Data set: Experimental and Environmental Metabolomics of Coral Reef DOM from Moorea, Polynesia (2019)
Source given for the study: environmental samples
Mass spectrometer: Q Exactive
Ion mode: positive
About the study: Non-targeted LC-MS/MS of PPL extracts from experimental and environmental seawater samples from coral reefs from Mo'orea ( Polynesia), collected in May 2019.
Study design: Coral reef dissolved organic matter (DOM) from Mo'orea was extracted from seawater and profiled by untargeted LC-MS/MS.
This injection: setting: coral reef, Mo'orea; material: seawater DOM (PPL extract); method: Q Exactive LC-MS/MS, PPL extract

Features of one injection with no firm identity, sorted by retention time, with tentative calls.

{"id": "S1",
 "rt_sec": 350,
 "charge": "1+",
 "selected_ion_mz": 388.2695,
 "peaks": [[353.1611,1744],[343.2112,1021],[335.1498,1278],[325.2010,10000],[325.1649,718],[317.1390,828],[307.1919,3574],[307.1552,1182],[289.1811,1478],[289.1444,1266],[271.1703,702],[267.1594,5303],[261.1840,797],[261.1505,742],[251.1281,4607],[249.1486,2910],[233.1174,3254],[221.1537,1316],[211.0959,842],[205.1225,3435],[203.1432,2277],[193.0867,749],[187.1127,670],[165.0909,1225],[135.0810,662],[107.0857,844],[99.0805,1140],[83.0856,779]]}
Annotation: Ion C20H38NO6+, likely [M+NH4]+ of C20H34O6; structure open.

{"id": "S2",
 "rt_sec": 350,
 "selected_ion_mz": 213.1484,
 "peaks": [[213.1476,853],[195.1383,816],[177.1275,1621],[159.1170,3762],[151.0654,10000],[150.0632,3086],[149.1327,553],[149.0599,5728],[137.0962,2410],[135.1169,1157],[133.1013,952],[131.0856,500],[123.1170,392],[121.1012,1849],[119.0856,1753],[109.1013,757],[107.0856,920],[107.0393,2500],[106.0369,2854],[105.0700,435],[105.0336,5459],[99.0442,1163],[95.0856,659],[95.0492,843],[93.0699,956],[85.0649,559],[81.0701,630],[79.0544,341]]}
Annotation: Ion C12H21O3+, likely [M+H]+ of C12H20O3; structure open. Much of the strong signal is not assigned to this ion.

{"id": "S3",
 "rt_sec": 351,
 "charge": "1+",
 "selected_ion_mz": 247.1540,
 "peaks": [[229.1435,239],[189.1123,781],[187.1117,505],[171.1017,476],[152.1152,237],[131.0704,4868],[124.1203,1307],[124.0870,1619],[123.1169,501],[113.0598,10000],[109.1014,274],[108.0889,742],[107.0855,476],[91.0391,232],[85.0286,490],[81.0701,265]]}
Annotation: Ion C12H23O5+, likely [M+H]+ of C12H22O5; structure open. (p = 0.81).
Annotated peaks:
  85.0286 = C4H5O2+ loss of C8H18O3
  107.0855 = C8H11+ loss of C4H12O5
  113.0598 = C6H9O2+ loss of C6H14O3
  123.1169 = C9H15+ loss of C3H8O5
  131.0704 = C6H11O3+ loss of C6H12O2
  171.1017 = C9H15O3+ loss of C3H8O2
  189.1123 = C9H17O4+ loss of C3H6O

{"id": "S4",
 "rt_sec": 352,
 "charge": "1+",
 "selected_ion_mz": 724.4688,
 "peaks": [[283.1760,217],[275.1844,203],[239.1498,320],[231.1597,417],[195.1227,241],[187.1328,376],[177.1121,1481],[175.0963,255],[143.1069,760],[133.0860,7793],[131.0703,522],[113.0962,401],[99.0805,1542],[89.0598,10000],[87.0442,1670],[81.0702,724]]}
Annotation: Ion formula probably C32H70NO16+. (p = 0.59).
Annotated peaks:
  81.0702 = C6H9+
  87.0442 = C4H7O2+
  89.0598 = C4H9O2+
  99.0805 = C6H11O+
  113.0962 = C7H13O+
  131.0703 = C6H11O3+
  133.0860 = C6H13O3+
  143.1069 = C8H15O2+
  177.1121 = C8H17O4+
  231.1597 = C12H23O4+
Candidates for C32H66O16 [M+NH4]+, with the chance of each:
  OCCOCCOCCOCCOCCOCCOCCOCCCCOCCOCCOCCOCCOCCOCCOCCO (in silico) (0.11)
  CCOCCOCCOCCOCCOCCOCCOCCOCCOCCOCCOCCOCCOCCOCCOCCO (0.04)
  something else (0.85)

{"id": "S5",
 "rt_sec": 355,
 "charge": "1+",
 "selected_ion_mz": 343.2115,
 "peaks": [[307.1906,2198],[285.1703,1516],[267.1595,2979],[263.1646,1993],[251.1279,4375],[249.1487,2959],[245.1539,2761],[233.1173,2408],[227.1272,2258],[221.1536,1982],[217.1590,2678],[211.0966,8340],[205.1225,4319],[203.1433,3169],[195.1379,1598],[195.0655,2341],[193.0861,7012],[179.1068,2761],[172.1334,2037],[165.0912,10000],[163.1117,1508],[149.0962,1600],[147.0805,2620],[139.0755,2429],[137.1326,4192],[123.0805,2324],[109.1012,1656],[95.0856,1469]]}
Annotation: Ion C18H31O6+, likely [M+H]+ of C18H30O6; structure open. (p = 0.79).
Annotated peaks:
  95.0856 = C7H11+
  109.1012 = C8H13+
  123.0805 = C8H11O+
  137.1326 = C10H17+
  139.0755 = C8H11O2+
  147.0805 = C10H11O+ loss of C8H20O5
  149.0962 = C10H13O+ loss of C8H18O5
  163.1117 = C11H15O+ loss of C7H16O5
  165.0912 = C10H13O2+ loss of C8H18O4
  179.1068 = C11H15O2+ loss of C7H16O4
  195.1379 = C12H19O2+ loss of C6H12O4
  211.0966 = C11H15O4+ loss of C7H16O2
  217.1590 = C15H21O+ loss of C3H10O5
  221.1536 = C14H21O2+ loss of C4H10O4
  227.1272 = C12H19O4+ loss of C6H12O2
  245.1539 = C16H21O2+ loss of C2H10O4
  249.1487 = C15H21O3+ loss of C3H10O3
  263.1646 = C16H23O3+ loss of C2H8O3
  267.1595 = C15H23O4+ loss of C3H8O2
  285.1703 = C15H25O5+ loss of C3H6O
  307.1906 = C18H27O4+ loss of 2 H2O

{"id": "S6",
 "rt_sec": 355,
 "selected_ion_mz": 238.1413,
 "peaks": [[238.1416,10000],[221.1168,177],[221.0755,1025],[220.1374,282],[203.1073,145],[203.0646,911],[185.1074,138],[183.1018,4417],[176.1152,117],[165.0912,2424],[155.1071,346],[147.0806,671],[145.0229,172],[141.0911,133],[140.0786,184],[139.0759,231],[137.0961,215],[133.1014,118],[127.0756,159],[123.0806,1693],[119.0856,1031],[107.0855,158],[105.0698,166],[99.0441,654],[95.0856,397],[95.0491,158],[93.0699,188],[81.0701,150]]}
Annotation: Ion formula probably C11H21NNaO3+. Another ion of the same compound would help confirm this. (p = 0.82).
Annotated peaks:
  93.0699 = C7H9+ loss of C4H12NNaO3
  95.0856 = C7H11+ loss of C4H10NNaO3
  99.0441 = C5H7O2+ loss of C6H14NNaO
  119.0856 = C9H11+ loss of C2H10NNaO3
  123.0806 = C8H11O+ loss of C3H10NNaO2
  137.0961 = C9H13O+ loss of C2H8NNaO2
  139.0759 = C8H11O2+ loss of C3H10NNaO
  147.0806 = C10H11O+ loss of CH10NNaO2
  155.1071 = C9H15O2+ loss of C2H6NNaO
  165.0912 = C10H13O2+ loss of CH8NNaO
  183.1018 = C10H15O3+ loss of CH6NNa
  238.1416 = precursor

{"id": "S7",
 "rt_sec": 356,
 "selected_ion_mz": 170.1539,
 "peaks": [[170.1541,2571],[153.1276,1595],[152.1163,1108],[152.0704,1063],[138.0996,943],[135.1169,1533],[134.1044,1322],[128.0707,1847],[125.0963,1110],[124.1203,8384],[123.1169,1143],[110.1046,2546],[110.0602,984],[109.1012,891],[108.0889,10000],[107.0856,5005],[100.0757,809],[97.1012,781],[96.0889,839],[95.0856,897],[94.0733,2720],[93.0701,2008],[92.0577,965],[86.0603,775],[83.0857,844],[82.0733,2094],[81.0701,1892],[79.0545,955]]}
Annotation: Composition C10H20NO+; not identified further. This scan alone may not settle the call. Much of the strong signal is not assigned to this ion.

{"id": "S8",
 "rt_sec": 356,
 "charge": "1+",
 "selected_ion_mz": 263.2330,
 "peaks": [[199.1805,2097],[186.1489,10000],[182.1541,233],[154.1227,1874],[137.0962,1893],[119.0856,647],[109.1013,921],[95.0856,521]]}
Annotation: Candidate ion formulas, none certain: C13H31N2O3+ (79% of fragment height). If C13H31N2O3+: main product ions: 199.1805 C11H23N2O+, 186.1489 C10H20NO2+, 137.0962 C9H13O+, 119.0856 C9H11+, 109.1013 C8H13+, 95.0856 C7H11+.

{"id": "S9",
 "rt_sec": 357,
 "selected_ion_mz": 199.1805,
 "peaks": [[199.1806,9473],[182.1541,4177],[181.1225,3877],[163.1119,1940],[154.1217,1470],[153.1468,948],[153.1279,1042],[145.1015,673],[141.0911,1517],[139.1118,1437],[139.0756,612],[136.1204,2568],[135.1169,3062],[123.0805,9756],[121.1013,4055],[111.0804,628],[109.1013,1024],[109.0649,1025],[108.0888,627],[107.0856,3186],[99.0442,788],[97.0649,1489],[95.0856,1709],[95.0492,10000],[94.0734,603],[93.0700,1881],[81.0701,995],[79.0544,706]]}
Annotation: Ion formula probably C11H23N2O+. (p = 0.75).
Annotated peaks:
  79.0544 = C6H7+ loss of C5H16N2O
  81.0701 = C6H9+ loss of C5H14N2O
  93.0700 = C7H9+ loss of C4H14N2O
  95.0492 = C6H7O+ loss of C5H16N2
  95.0856 = C7H11+ loss of C4H12N2O
  97.0649 = C6H9O+ loss of C5H14N2
  107.0856 = C8H11+ loss of C3H12N2O
  109.0649 = C7H9O+ loss of C4H14N2
  109.1013 = C8H13+ loss of C3H10N2O
  111.0804 = C7H11O+ loss of C4H12N2
  121.1013 = C9H13+ loss of C2H10N2O
  135.1169 = C10H15+ loss of CH8N2O
  139.1118 = C9H15O+ loss of C2H8N2
  153.1279 = C10H17O+ loss of CH6N2
  182.1541 = C11H20NO+ loss of NH3
  199.1806 = precursor

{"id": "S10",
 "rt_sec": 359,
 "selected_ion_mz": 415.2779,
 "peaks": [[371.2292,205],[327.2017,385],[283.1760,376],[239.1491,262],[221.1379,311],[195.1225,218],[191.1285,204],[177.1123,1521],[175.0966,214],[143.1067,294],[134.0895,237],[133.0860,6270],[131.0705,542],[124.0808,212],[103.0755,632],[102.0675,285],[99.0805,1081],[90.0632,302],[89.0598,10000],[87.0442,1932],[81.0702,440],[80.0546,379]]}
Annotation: By mass alone: 133.0860 C6H13O3+, 131.0705 C6H11O3+, 103.0755 C5H11O2+, 99.0805 C6H11O+, 89.0598 C4H9O2+, 87.0442 C4H7O2+.

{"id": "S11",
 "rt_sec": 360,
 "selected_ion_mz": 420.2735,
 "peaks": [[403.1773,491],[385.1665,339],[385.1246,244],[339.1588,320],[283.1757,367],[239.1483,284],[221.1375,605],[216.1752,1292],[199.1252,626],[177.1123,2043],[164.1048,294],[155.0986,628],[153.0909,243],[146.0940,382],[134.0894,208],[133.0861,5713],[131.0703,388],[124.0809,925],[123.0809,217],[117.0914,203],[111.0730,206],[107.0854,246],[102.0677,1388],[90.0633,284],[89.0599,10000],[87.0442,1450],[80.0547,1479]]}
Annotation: By mass alone: 133.0861 C6H13O3+, 89.0599 C4H9O2+, 87.0442 C4H7O2+. Candidate ion formulas, none certain: C24H38NO5+ (60% of fragment height).

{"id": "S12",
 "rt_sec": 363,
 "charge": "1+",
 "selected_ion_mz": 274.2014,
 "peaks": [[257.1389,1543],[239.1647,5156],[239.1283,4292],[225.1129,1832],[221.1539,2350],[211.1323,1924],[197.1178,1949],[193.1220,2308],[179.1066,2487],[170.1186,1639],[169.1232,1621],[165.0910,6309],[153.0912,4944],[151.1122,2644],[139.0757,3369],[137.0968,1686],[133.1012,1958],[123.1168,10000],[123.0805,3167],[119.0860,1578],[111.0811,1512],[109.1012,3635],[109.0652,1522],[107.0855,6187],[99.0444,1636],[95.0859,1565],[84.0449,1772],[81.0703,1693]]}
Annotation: Ion C14H28NO4+, likely [M+NH4]+ of C14H24O4; structure open. (p = 0.87).
Annotated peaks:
  81.0703 = C6H9+ loss of C8H19NO4
  95.0859 = C7H11+ loss of C7H17NO4
  99.0444 = C5H7O2+ loss of C9H21NO2
  107.0855 = C8H11+ loss of C6H17NO4
  109.0652 = C7H9O+ loss of C7H19NO3
  109.1012 = C8H13+ loss of C6H15NO4
  111.0811 = C7H11O+ loss of C7H17NO3
  119.0860 = C9H11+ loss of C5H17NO4
  123.0805 = C8H11O+ loss of C6H17NO3
  123.1168 = C9H15+ loss of C5H13NO4
  133.1012 = C10H13+ loss of C4H15NO4
  137.0968 = C9H13O+ loss of C5H15NO3
  139.0757 = C8H11O2+ loss of C6H17NO2
  169.1232 = C10H17O2+ loss of C4H11NO2
  170.1186 = C9H16NO2+ loss of C5H12O2
  179.1066 = C11H15O2+ loss of C3H13NO2
  193.1220 = C12H17O2+ loss of C2H11NO2
  197.1178 = C11H17O3+ loss of C3H11NO
  211.1323 = C12H19O3+ loss of C2H9NO
  221.1539 = C14H21O2+ loss of 2 H2O + NH3
  239.1647 = C14H23O3+ loss of H2O + NH3

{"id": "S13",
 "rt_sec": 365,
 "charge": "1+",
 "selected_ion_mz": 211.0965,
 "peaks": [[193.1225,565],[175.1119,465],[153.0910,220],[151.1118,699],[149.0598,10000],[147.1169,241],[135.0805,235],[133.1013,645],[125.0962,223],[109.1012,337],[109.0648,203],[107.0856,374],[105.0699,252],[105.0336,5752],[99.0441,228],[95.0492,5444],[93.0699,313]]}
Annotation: [M+H]+ of C11H14O4; a weak lead is 2-(2-Hydroxyethoxy)ethyl benzoate, O=C(OCCOCCO)c1ccccc1 or something close to it. Likely class: Benzene and substituted derivatives. (p = 0.52).
Annotated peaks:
  95.0492 = C6H7O+ loss of C5H8O3
  105.0336 = C7H5O+ loss of C4H10O3
  133.1013 = C10H13+ loss of CH2O4
  149.0598 = C9H9O2+ loss of C2H6O2
Candidates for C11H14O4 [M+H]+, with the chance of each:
  2-(2-Hydroxyethoxy)ethyl benzoate, O=C(OCCOCCO)c1ccccc1 (0.34)
  something else (0.66)

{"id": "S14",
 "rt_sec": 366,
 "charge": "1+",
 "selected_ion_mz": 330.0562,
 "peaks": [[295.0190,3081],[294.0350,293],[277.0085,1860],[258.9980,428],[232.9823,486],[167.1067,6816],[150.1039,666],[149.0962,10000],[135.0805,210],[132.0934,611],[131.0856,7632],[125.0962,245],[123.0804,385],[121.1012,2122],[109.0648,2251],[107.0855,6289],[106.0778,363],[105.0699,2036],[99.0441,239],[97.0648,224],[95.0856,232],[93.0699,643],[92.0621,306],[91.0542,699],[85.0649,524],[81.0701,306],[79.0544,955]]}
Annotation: Precursor loses H2O + NH3 to 295.0190. By mass alone: 121.1012 C9H13+, 109.0648 C7H9O+, 107.0855 C8H11+, 105.0699 C8H9+, 93.0699 C7H9+, 91.0542 C7H7+, 85.0649 C5H9O+, 79.0544 C6H7+. Candidate ion formulas, none certain: C7H18NNaO10P+ (100% of fragment height); C14H17ClNO4S+ (100% of fragment height).

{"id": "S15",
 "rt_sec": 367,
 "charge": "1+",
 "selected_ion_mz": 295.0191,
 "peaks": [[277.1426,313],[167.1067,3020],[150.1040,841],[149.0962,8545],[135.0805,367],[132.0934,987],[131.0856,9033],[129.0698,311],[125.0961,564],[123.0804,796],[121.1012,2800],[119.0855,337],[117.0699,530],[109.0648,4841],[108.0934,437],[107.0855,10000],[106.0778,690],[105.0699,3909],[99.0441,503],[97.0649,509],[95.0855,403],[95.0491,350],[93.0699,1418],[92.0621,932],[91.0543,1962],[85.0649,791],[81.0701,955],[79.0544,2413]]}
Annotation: By mass alone: 93.0699 C7H9+, 91.0543 C7H7+, 85.0649 C5H9O+, 81.0701 C6H9+, 79.0544 C6H7+.

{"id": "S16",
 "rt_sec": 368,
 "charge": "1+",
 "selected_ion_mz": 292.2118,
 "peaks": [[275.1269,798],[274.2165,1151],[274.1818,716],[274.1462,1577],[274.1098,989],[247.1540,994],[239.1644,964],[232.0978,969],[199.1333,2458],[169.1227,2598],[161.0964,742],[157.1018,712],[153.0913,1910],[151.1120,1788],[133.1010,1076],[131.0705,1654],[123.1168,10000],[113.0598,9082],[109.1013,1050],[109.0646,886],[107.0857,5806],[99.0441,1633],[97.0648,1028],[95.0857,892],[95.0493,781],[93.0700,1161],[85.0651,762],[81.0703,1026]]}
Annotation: Ion formula probably C14H30NO5+. (p = 0.76).
Annotated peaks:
  81.0703 = C6H9+
  85.0651 = C5H9O+
  93.0700 = C7H9+ loss of C7H21NO5
  95.0493 = C6H7O+ loss of C8H23NO4
  95.0857 = C7H11+ loss of C7H19NO5
  97.0648 = C6H9O+ loss of C8H21NO4
  99.0441 = C5H7O2+ loss of C9H23NO3
  107.0857 = C8H11+ loss of C6H19NO5
  109.0646 = C7H9O+ loss of C7H21NO4
  109.1013 = C8H13+ loss of C6H17NO5
  113.0598 = C6H9O2+ loss of C8H21NO3
  123.1168 = C9H15+ loss of C5H15NO5
  131.0705 = C6H11O3+ loss of C8H19NO2
  133.1010 = C10H13+ loss of C4H17NO5
  151.1120 = C10H15O+ loss of C4H15NO4
  153.0913 = C9H13O2+ loss of C5H17NO3
  157.1018 = C12H13+ loss of C2H17NO5
  161.0964 = C11H13O+ loss of C3H17NO4
  199.1333 = C11H19O3+ loss of C3H11NO2
  239.1644 = C14H23O3+ loss of 2 H2O + NH3
  247.1540 = C12H23O5+ loss of C2H7N

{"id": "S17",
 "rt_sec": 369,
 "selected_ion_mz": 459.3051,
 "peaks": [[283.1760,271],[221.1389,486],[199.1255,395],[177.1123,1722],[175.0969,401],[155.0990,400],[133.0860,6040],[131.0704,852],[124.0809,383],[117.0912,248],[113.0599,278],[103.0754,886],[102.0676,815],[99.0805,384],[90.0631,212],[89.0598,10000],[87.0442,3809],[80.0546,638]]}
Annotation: By mass alone: 133.0860 C6H13O3+, 131.0704 C6H11O3+, 103.0754 C5H11O2+, 89.0598 C4H9O2+, 87.0442 C4H7O2+.

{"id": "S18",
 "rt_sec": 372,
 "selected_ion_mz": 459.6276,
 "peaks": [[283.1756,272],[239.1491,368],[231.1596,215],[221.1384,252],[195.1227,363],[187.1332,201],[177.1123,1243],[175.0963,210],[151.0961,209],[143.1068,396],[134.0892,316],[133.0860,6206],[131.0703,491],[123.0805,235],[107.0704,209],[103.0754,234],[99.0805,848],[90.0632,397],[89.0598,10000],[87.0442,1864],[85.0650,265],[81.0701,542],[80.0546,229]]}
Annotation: By mass alone: 133.0860 C6H13O3+, 99.0805 C6H11O+, 89.0598 C4H9O2+, 87.0442 C4H7O2+, 81.0701 C6H9+.

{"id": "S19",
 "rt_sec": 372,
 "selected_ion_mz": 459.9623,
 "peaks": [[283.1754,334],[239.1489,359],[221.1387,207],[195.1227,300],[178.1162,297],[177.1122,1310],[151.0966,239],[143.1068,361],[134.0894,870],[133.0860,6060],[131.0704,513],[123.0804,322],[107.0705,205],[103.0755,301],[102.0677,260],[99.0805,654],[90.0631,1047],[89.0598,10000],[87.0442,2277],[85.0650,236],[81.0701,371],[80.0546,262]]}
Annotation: By mass alone: 133.0860 C6H13O3+, 131.0704 C6H11O3+, 99.0805 C6H11O+, 89.0598 C4H9O2+, 87.0442 C4H7O2+.
